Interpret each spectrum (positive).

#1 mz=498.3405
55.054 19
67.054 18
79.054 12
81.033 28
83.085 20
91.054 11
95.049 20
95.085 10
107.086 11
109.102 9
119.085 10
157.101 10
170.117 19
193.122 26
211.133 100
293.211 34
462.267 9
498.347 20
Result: Small ions: 170.117 C9H16NO2+, 157.101 C12H13+, 119.085 C9H11+, 109.102 C8H13+, 107.086 C8H11+, 95.085 C7H11+, 95.049 C6H7O+, 91.054 C7H7+, 83.085 C6H11+, 81.033 C5H5O+, 79.054 C6H7+, 67.054 C5H7+, 55.054 C4H7+. Tentative formulas, best first: C27H48NO7+ (93% of fragment height). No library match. Retention 5.8 min.

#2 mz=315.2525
55.054 28 C4H7+
67.054 72 C5H7+
69.070 46 C5H9+
79.054 21 C6H7+
81.070 100 C6H9+
93.070 36 C7H9+
95.085 69 C7H11+
97.065 17 C6H9O+
97.101 21 C7H13+
107.086 18 C8H11+
109.101 25 C8H13+
121.101 51 C9H13+
123.117 15 C9H15+
139.112 45 C9H15O+
203.128 67 C10H19O4+
259.189 35
261.222 16 C18H29O+
279.231 95 C18H31O2+
Result: Tentatively the lipid FA 18:1;O2 (C18H34O4, [M+H]+). Retention 5.8 min.

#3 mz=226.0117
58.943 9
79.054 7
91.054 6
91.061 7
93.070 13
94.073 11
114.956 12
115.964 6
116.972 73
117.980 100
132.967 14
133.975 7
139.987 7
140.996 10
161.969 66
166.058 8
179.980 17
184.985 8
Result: Reads as inorganic or metal-containing ion. Retention 5.8 min.

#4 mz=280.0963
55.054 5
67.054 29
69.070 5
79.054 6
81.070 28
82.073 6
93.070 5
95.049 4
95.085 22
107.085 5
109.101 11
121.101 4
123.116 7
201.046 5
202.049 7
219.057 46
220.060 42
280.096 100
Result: Neutral losses: C6H6 to 202.049. Small ions: 109.101 C8H13+, 107.085 C8H11+, 95.085 C7H11+, 95.049 C6H7O+, 93.070 C7H9+, 81.070 C6H9+, 79.054 C6H7+, 69.070 C5H9+, 67.054 C5H7+, 55.054 C4H7+. No confident formula. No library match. Retention 5.9 min.

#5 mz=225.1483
57.070 5 C4H9+
58.065 4
60.081 3
79.054 5 C6H7+
80.058 3
81.070 3 C6H9+
83.085 2 C6H11+
93.070 16 C7H9+
94.073 8
95.049 3 C6H7O+
100.112 4
109.065 3 C7H9O+
121.065 4 C8H9O+
122.068 4
165.055 6
166.058 6
210.125 4 C12H18O3+•
225.149 100 precursor
Result: Ion C13H21O3+, likely [M+H]+ of C13H20O3; structure open. Retention 6.0 min.

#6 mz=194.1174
58.065 26 C3H8N+
77.960 3
107.049 19 C7H7O+
135.044 91 C8H7O2+
149.060 8 C9H9O2+
152.107 10 C9H14NO+
194.117 100 precursor
Result: Tentatively (4-carboxyphenyl)methyl-trimethylazanium, C[N+](C)(C)Cc1ccc(C(=O)O)cc1 (C11H16NO2, [M]+). Retention 6.0 min.
Chance of each structure for C11H16NO2 [M]+: (4-carboxyphenyl)methyl-trimethylazanium, C[N+](C)(C)Cc1ccc(C(=O)O)cc1: 0.57; (3-carboxyphenyl)methyl-trimethylazanium, C[N+](C)(C)Cc1cccc(C(=O)O)c1: 0.06; something else: 0.37

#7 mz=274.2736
57.070 10 C4H9+
60.044 3
70.065 12
71.085 6 C5H11+
88.076 12
91.067 2
102.091 4
106.086 10
121.028 7
159.026 6
167.034 3
186.037 4
197.044 2
212.236 3 C14H30N+
214.032 6
256.263 6 C16H34NO+
260.038 21
274.274 100 precursor
Result: Ion formula C16H36NO2+; adduct and structure open. Likely class: Fatty Acyls. Retention 6.0 min.

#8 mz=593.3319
96.081 4
120.081 4
121.088 2
124.076 21 C7H10NO+
134.096 2
136.075 5 C8H10NO+
136.112 2
138.091 7 C8H12NO+
162.092 2
164.070 5 C9H10NO2+
180.102 100 C10H14NO2+
211.123 2
285.159 4
303.170 51 C17H23N2O3+
343.164 8 C19H23N2O4+
344.173 10
468.250 8 C26H34N3O5+
593.331 6 precursor
Result: Likely Urobilinogen, CCC1=C(C)C(Cc2[nH]c(Cc3[nH]c(CC4NC(=O)C(C)=C4CC)c(C)c3CCC(=O)O)c(CCC(=O)O)c2C)NC1=O (C33H44N4O6, [M+H]+). Likely class: Tetrapyrroles and derivatives. Retention 6.0 min.
Chance of each structure for C33H44N4O6 [M+H]+: Urobilinogen, CCC1=C(C)C(Cc2[nH]c(Cc3[nH]c(CC4NC(=O)C(C)=C4CC)c(C)c3CCC(=O)O)c(CCC(=O)O)c2C)NC1=O: 0.71; CCC1=C(C)C(Cc2[nH]c(Cc3[nH]c(CC4NC(=O)C(CC)=C4C)c(C)c3CCC(=O)O)c(CCC(=O)O)c2C)NC1=O: 0.06; something else: 0.23

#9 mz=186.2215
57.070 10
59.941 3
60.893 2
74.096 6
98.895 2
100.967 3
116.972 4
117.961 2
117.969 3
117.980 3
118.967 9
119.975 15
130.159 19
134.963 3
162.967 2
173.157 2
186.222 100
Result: Ion formula C12H28N+; adduct and structure open. Retention 6.1 min.

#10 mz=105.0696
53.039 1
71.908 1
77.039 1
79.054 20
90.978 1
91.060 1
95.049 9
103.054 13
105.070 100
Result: Ion formula C8H9+; adduct and structure open. Retention 6.2 min.

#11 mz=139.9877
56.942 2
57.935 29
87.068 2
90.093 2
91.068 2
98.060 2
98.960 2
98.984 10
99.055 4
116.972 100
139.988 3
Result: Reads as inorganic or metal-containing ion. This scan alone may not settle the call. Retention 6.3 min.

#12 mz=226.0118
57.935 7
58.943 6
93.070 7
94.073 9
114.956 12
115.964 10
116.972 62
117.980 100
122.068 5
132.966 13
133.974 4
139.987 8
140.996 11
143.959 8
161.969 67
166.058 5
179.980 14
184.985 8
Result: Reads as inorganic or metal-containing ion. Retention 6.3 min.

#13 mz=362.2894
55.054 33 C4H7+
67.054 91 C5H7+
71.085 19 C5H11+
81.070 56 C6H9+
83.085 29 C6H11+
93.070 32 C7H9+
95.085 29 C7H11+
97.101 32 C7H13+
99.080 25 C6H11O+
107.085 26 C8H11+
109.101 87 C8H13+
125.096 35 C8H13O+
173.117 100 C9H17O3+
187.132 77 C10H19O3+
195.138 19 C12H19O2+
203.128 40 C10H19O4+
277.216 39 C18H29O2+
309.242 21 C19H33O3+
Result: Ion C19H40NO5+, likely [M+NH4]+ of C19H36O5; structure open. Likely class: Fatty Acyls. Retention 6.3 min.

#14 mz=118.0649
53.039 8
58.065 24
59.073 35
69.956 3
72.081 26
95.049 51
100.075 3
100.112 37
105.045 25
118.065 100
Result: Ion formula C8H8N+; adduct and structure open. Retention 6.3 min.

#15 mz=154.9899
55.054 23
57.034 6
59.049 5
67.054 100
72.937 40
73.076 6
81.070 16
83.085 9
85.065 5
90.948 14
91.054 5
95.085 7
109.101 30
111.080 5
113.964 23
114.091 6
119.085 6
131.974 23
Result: Reads as iron adduct ion (FeC4H7N2O+). Retention 6.3 min.

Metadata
Organism: Mus musculus
Mass spectrometer: Q Exactive
Study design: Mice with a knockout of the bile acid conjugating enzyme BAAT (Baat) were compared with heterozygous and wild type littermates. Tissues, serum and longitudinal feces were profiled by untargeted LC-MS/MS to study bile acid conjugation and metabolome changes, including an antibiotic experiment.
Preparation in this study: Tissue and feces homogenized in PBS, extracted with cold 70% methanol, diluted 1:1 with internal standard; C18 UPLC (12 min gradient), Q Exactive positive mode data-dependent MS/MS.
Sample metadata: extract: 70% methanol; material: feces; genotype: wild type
Data set: BAAT knockout mouse metabolome
Tags: Mouse, bile acid, BAAT
